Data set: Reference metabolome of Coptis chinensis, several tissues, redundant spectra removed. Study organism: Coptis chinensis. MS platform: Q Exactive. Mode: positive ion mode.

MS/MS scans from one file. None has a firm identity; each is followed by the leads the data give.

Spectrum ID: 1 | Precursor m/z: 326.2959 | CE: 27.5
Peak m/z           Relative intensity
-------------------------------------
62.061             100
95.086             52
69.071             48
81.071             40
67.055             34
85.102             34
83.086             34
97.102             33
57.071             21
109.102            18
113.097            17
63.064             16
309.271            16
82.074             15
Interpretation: Low-mass fragments fit 113.097 C7H13O+, 109.102 C8H13+, 97.102 C7H13+, 95.086 C7H11+, 85.102 C6H13+, 83.086 C6H11+, 81.071 C6H9+.

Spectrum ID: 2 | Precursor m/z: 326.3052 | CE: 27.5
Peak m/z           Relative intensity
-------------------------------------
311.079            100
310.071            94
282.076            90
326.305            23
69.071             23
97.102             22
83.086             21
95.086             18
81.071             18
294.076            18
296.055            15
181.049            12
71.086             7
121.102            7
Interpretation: Best ion formula, uncertain: C20H40NO2+. Much of the strong signal is not assigned to this ion.

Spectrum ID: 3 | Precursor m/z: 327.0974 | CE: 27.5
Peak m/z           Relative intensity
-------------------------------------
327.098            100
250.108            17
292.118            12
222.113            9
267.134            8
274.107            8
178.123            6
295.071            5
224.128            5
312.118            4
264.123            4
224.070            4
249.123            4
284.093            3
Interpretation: Likely metal adduct ion.
